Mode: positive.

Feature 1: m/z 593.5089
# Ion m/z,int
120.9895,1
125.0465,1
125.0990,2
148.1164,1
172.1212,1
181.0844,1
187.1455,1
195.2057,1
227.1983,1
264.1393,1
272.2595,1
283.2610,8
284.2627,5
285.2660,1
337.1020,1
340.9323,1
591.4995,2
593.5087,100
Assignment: Tentative composition C35H70NaO5+. This ion alone may not settle the call. Retention time: 12.3 min.

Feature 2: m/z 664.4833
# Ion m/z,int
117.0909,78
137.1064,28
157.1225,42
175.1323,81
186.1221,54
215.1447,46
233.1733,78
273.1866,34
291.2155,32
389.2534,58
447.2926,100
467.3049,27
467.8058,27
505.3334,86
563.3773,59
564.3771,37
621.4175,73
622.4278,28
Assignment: Fragments with one fitting formula: 157.1225 C9H17O2+, 137.1064 C8H13N2+, 117.0909 C6H13O2+. No confident formula. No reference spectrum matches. Retention time: 12.3 min.

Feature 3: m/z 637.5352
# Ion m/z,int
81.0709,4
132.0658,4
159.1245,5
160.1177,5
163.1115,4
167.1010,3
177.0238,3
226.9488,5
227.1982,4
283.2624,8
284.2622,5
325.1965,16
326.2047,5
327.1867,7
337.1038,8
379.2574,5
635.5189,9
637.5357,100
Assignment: Tentative composition C39H73O6+. A better scan would help confirm this. Retention time: 12.4 min.

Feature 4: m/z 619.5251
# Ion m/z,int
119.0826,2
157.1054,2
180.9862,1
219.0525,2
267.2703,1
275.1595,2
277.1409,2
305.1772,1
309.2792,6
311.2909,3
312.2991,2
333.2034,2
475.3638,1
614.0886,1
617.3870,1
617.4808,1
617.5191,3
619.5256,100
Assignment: Tentative composition C39H71O5+. A better scan would help confirm this. Retention time: 12.4 min.

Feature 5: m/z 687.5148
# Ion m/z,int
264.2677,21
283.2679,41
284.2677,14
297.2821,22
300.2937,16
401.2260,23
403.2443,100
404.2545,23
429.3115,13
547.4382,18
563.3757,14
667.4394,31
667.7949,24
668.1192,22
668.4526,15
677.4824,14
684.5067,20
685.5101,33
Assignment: Tentative composition C40H72NaO7+. This ion alone may not settle the call. Retention time: 12.4 min.

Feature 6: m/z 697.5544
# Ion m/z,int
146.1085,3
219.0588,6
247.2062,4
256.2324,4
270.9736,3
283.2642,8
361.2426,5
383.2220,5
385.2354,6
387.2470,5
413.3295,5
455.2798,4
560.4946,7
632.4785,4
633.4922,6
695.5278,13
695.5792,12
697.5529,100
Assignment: No confident formula. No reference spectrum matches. Retention time: 12.4 min.

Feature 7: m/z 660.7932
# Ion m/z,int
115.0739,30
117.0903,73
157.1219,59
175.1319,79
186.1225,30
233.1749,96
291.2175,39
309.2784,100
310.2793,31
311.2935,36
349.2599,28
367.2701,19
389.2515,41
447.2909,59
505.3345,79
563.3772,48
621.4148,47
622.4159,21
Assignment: Fragments with one fitting formula: 157.1219 C9H17O2+. No confident formula. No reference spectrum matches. Retention time: 12.4 min.

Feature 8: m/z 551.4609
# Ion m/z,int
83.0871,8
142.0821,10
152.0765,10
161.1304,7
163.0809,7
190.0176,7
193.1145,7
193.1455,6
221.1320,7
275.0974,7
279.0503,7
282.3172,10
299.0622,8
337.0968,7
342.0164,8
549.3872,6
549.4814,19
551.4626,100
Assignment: Tentative composition C32H64NaO5+. This ion alone may not settle the call. Retention time: 12.5 min.

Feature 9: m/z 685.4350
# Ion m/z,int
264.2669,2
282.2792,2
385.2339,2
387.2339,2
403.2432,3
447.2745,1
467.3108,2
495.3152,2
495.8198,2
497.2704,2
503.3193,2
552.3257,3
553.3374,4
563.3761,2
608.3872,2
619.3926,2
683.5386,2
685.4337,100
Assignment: Composition C42H63NaO4P+; not identified further. This ion alone may not settle the call. Retention time: 12.6 min.

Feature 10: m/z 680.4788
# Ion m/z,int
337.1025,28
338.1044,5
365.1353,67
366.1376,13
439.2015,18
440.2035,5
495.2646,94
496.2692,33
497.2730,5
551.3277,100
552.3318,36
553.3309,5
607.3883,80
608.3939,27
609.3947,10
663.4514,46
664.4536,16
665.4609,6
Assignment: [M+NH4]+ of C42H63O4P, probably Tris(2,4-di-tert-butylphenyl)phosphate, CC(C)(C)c1ccc(OP(=O)(Oc2ccc(C(C)(C)C)cc2C(C)(C)C)Oc2ccc(C(C)(C)C)cc2C(C)(C)C)c(C(C)(C)C)c1. Likely class: Organic phosphoric acids and derivatives. A better scan would help confirm this. Retention time: 12.6 min.
Possible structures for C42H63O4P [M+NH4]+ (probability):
- 75% Tris(2,4-di-tert-butylphenyl)phosphate, CC(C)(C)c1ccc(OP(=O)(Oc2ccc(C(C)(C)C)cc2C(C)(C)C)Oc2ccc(C(C)(C)C)cc2C(C)(C)C)c(C(C)(C)C)c1
- 25% something else
Assigned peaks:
- 439.2015 C26H32O4P+
- 495.2646 C30H40O4P+
- 551.3277 C34H48O4P+
- 607.3883 C38H56O4P+ (C4H11N lost)
- 663.4514 C42H64O4P+ (NH3 lost)

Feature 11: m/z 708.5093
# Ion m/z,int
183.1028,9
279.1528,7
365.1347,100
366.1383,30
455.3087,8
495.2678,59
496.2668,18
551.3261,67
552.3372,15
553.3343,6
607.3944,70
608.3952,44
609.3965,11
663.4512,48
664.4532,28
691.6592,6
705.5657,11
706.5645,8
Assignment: Mass differences fit C2H7N to 663.4512. No confident formula. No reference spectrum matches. Retention time: 12.7 min.

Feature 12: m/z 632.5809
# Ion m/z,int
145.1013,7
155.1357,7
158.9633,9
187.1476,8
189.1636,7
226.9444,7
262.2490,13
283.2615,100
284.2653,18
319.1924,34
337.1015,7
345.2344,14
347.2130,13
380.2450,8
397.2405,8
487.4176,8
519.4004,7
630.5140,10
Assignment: Tentative composition C37H78NO6+. This ion alone may not settle the call. Retention time: 12.7 min.
Assigned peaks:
- 145.1013 C11H13+
- 187.1476 C14H19+
- 189.1636 C14H21+
- 283.2615 C18H35O2+

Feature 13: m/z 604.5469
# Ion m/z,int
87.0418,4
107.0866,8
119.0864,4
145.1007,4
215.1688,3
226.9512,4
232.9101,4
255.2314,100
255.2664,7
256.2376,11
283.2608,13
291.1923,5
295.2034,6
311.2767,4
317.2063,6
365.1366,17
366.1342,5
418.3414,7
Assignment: Tentative formulas, best first: C35H74NO6+ (score 0.18, explains 43%). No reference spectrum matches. Retention time: 12.8 min.

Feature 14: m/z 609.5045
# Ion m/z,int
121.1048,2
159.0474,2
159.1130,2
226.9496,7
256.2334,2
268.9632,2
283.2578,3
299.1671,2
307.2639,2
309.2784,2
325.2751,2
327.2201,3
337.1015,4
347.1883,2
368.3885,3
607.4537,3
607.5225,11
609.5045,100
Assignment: Tentative composition C37H69O6+. A better scan would help confirm this. Retention time: 12.8 min.

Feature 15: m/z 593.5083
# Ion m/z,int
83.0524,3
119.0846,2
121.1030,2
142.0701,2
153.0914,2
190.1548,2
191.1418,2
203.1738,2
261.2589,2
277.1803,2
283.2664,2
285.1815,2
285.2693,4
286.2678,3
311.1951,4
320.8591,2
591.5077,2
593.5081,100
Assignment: Tentative composition C35H70NaO5+. This ion alone may not settle the call. Retention time: 12.8 min.

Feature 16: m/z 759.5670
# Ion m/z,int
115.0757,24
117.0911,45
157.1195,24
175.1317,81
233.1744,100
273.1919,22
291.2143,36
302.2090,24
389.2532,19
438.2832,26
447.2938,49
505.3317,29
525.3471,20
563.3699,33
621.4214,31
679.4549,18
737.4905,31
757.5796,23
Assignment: Fragments with one fitting formula: 117.0911 C6H13O2+, 115.0757 C6H11O2+. No confident formula. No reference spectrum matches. Retention time: 12.8 min.

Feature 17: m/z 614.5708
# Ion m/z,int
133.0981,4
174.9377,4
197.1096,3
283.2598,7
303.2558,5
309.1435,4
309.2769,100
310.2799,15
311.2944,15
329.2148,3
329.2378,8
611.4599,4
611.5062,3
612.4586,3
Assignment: Ion C37H76NO5+, likely [M+NH4]+ of C37H72O5; structure open. Retention time: 12.9 min.
Assigned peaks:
- 309.2769 C20H37O2+
- 311.2944 C20H39O2+

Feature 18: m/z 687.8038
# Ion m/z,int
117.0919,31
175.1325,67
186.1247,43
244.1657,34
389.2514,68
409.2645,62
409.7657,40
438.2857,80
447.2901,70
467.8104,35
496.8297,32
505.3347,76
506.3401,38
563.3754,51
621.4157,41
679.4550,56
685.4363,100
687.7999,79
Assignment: No confident formula. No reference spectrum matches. Retention time: 12.9 min.

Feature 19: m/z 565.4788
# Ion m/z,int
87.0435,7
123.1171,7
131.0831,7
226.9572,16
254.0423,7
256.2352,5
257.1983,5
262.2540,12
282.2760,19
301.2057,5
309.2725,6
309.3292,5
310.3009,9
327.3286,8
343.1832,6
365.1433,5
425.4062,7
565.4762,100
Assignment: Composition C33H66NaO5+; not identified further. This ion alone may not settle the call. Retention time: 12.9 min.

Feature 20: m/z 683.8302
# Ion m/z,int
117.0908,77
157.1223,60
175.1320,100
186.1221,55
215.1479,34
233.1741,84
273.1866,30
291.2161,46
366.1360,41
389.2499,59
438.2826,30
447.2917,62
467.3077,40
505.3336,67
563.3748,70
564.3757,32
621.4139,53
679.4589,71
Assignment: Fragments with one fitting formula: 157.1223 C9H17O2+, 117.0908 C6H13O2+. No confident formula. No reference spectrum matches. Retention time: 12.9 min.

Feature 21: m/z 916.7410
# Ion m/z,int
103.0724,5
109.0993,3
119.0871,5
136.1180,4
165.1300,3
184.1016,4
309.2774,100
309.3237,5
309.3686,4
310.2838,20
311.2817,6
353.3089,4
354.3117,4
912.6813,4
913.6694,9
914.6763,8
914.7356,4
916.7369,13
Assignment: Tentative composition C59H98NO6+. Retention time: 12.9 min.
Assigned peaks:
- 309.2774 C20H37O2+
- 916.7369 C59H98NO6+ (precursor)

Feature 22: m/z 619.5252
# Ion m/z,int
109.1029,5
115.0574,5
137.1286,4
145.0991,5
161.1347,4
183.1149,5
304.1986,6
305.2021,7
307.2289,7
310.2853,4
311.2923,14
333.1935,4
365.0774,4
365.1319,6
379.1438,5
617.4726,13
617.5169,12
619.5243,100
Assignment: Tentative composition C39H71O5+. A better scan would help confirm this. Retention time: 13.0 min.

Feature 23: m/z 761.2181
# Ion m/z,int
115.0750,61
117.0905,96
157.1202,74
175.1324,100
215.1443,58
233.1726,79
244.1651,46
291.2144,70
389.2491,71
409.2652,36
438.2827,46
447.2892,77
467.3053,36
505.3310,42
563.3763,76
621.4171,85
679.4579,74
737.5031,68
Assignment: Fragments with one fitting formula: 115.0750 C6H11O2+. No confident formula. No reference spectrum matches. Retention time: 13.0 min.

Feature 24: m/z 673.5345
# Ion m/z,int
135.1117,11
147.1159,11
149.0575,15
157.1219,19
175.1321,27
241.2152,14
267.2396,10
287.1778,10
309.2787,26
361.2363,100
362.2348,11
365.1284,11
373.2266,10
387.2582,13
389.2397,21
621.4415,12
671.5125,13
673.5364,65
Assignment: Fragments with one fitting formula: 157.1219 C9H17O2+, 147.1159 C11H15+, 135.1117 C5H15N2O2+. No confident formula. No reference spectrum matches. Retention time: 13.0 min.

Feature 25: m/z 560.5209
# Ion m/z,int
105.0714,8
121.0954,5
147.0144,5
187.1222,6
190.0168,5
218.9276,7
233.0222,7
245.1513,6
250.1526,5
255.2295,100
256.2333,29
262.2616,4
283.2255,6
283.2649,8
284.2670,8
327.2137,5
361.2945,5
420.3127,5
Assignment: Tentative composition C33H70NO5+. A better scan would help confirm this. Retention time: 13.1 min.

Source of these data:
Source: Homo sapiens
Acquired on: maXis
Study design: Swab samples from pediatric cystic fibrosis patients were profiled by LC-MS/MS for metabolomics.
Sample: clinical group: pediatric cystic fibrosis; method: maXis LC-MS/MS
Study: Pediatric CF samples
Keywords: Cystic fibrosis, pediatric
MassIVE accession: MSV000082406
